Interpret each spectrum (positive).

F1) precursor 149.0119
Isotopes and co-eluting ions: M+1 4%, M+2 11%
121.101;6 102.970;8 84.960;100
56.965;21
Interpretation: Probably not a sample metabolite as such: calcium adduct ion, CaC3H9O4+. Eluted at 6.7 min. CE 60.

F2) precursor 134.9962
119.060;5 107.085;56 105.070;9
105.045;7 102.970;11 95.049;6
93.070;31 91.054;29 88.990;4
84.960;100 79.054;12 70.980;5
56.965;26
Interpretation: Reads as inorganic or metal-containing ion. The spectrum may be mixed. Eluted at 6.7 min. CE 60.

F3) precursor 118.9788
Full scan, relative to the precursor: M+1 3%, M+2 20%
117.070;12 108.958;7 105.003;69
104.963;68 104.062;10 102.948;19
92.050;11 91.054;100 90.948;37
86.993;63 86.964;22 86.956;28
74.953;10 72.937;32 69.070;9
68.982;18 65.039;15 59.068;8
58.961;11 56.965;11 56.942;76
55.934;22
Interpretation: Reads as inorganic or metal-containing ion. Eluted at 6.7 min. CE 60.

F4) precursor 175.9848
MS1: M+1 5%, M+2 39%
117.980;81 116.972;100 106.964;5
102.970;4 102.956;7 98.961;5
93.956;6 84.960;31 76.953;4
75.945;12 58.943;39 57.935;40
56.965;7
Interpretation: Reads as inorganic or metal-containing ion. Eluted at 6.7 min. CE 60.

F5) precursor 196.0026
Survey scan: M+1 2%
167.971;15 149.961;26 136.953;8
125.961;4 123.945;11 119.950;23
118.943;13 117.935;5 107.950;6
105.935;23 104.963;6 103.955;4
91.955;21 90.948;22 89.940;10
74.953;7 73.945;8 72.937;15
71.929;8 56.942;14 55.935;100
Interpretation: Reads as inorganic or metal-containing ion. Eluted at 6.7 min. CE 60.

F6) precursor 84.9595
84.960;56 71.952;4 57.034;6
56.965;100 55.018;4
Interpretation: Reads as inorganic or metal-containing ion. Eluted at 6.6 min. CE 60.

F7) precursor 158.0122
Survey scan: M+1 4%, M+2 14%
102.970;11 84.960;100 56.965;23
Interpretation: Reads as inorganic or metal-containing ion. Eluted at 6.7 min. CE 60.

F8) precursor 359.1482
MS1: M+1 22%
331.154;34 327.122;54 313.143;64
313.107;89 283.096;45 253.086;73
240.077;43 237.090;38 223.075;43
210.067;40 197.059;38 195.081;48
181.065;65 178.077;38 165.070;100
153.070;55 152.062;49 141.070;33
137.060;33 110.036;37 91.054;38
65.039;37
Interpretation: Main product ions: 313.107 C18H17O5+, 165.070 C13H9+. Tentatively COc1cc(-c2cc3cc(CCCO)cc(OC)c3o2)cc(OC)c1O or a related isomer (C20H22O6, [M+H]+). Eluted at 6.7 min. CE 60.
Candidates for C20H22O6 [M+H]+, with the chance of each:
- COc1cc(-c2cc3cc(CCCO)cc(OC)c3o2)cc(OC)c1O 0.41
- other 0.59

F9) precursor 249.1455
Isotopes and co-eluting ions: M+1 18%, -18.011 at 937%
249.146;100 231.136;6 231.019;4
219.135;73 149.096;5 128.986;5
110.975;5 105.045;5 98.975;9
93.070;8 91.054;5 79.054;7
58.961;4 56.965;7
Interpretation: Likely formula C13H22O3 ([M+Na]+, ion C13H22NaO3+). Another ion of the same compound would help confirm this. Eluted at 6.6 min. CE 60.

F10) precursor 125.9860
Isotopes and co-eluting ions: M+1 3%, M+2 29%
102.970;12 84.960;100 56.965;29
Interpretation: Probably not a sample metabolite as such: calcium adduct ion, CaC3H4NO2+. Eluted at 6.7 min. CE 60.

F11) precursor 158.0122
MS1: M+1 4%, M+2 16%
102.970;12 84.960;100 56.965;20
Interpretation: Probably not a sample metabolite as such: calcium adduct ion, CaC4H8NO3+. Eluted at 6.5 min. CE 60.

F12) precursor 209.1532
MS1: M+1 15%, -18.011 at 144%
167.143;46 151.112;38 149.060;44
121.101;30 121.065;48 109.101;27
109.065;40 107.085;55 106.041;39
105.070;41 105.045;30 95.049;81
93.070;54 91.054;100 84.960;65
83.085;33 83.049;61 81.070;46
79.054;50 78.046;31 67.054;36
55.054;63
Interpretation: Fragment formulas: 95.049 C6H7O+, 91.054 C7H7+. Likely formula C13H20O2 ([M+H]+, ion C13H21O2+). Eluted at 6.6 min. CE 60.

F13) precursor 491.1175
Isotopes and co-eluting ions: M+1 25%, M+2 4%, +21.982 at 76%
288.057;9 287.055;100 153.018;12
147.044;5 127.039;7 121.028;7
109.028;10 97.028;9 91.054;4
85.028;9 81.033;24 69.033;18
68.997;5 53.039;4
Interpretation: Peaks explained: 287.055 C15H11O6+, 81.033 C5H5O+, 69.033 C4H5O+. Likely kaempferol-O-acetylhexoside, CC(=O)OCC1OC(Oc2c(-c3ccc(O)cc3)oc3cc(O)cc(O)c3c2=O)C(O)C(O)C1O or a close isomer (C23H22O12, [M+H]+). Class: Flavonoids. Eluted at 6.5 min. CE 60.
Candidates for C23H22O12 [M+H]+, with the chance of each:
- kaempferol-O-acetylhexoside, CC(=O)OCC1OC(Oc2c(-c3ccc(O)cc3)oc3cc(O)cc(O)c3c2=O)C(O)C(O)C1O 0.20
- other 0.80

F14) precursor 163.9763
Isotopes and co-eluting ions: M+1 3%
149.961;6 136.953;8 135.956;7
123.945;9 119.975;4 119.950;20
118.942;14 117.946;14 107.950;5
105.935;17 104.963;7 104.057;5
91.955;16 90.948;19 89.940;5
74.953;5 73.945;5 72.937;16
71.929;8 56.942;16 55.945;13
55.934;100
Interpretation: Reads as inorganic or metal-containing ion. Eluted at 6.6 min. CE 60.

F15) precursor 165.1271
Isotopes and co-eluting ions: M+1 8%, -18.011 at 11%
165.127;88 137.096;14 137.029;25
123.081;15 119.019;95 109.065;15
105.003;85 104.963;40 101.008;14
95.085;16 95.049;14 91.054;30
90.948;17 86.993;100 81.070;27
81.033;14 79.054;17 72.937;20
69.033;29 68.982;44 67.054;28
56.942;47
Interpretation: Best ion formula, uncertain: C11H17O+. This spectrum alone may not be enough to confirm it. Some main peaks are unassigned, so the spectrum may be mixed. Eluted at 6.6 min. CE 60.

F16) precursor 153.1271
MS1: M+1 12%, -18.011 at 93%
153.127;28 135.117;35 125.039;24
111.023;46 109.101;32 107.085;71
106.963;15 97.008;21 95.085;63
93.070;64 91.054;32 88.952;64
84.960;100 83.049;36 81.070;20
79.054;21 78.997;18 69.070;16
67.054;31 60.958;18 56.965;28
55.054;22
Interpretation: Assigned ions: 107.085 C8H11+, 93.070 C7H9+. Likely formula C10H16O ([M+H]+, ion C10H17O+). Eluted at 6.6 min. CE 60.
Candidates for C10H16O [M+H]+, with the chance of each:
- Isopulegone, C=C(C)C1CCC(C)CC1=O 0.06
- dihydrocarvone, C=C(C)C1CCC(C)C(=O)C1 0.05
- alpha-Campholenal, CC1=CCC(CC=O)C1(C)C 0.04
- other 0.85

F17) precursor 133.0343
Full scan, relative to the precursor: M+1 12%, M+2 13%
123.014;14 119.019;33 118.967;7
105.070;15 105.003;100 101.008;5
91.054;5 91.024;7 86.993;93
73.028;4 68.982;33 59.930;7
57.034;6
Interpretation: Probably not a sample metabolite as such: magnesium adduct ion, MgC3H9O4+. Eluted at 6.6 min. CE 60.

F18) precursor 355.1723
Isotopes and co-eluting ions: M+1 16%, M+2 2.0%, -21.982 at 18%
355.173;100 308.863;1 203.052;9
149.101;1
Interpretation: Best ion formula, uncertain: C16H28NaO7+. Eluted at 6.6 min. CE 60.
Candidates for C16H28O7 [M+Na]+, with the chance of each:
- p-Menth-1-ene-4,6-diol 4-glucoside, CC1=CCC(OC2OC(CO)C(O)C(O)C2O)(C(C)C)CC1O 0.13
- CC(C)C1(OC2OC(CO)C(O)C(O)C2O)CC=C(CO)CC1 0.06
- 6Z-8-Hydroxygeraniol 8-O-glucoside, CC(=CCCC(C)=CCOC1OC(CO)C(O)C(O)C1O)CO 0.06
- C=CC(C)(CCC=C(C)CO)OC1OC(CO)C(O)C(O)C1O 0.04
- other 0.71

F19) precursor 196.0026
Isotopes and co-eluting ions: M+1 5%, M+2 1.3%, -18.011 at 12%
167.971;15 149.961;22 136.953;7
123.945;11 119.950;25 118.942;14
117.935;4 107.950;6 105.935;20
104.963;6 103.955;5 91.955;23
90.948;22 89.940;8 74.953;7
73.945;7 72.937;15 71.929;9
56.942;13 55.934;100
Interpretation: Reads as inorganic or metal-containing ion. Eluted at 6.5 min. CE 60.

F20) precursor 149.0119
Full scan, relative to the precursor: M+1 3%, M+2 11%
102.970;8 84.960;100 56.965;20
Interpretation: Probably not a sample metabolite as such: calcium adduct ion, CaC3H9O4+. Eluted at 6.6 min. CE 60.

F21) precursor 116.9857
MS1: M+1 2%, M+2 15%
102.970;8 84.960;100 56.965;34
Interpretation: Reads as inorganic or metal-containing ion. Eluted at 6.7 min. CE 60.

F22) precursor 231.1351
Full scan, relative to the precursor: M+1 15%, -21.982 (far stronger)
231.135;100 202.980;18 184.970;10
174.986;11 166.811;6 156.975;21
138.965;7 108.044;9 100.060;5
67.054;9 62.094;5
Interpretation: The ion is C13H20NaO2+. Another ion of the same compound would help confirm this. Eluted at 6.6 min. CE 60.

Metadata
Species: Quercus ilex
MS platform: Thermo Q Exactive Orbitrap
Time: day 12
Treatment: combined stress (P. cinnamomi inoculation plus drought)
Material: leaf
Method: positive mode
This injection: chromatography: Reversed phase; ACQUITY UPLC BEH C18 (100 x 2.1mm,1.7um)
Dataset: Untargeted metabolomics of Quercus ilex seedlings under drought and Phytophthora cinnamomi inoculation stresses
